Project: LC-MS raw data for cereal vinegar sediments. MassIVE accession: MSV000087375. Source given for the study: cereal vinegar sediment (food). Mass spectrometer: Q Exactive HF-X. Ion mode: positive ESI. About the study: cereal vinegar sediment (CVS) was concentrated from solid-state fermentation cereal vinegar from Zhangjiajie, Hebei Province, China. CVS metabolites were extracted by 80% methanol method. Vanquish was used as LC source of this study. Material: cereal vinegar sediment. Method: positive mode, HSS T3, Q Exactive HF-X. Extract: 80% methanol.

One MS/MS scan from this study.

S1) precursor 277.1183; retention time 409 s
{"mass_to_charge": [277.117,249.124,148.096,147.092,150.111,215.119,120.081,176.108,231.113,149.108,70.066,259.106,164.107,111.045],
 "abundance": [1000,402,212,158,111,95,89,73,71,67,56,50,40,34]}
Precursor loses CO to 249.124, CH2O2 to 231.113. Low-mass fragments fit 149.108 C9H13N2+, 147.092 C9H11N2+, 120.081 C8H10N+, 111.045 C6H7O2+, 70.066 C4H8N+. Often a marker: 120.081 (phenylalanine immonium); isomers are possible.
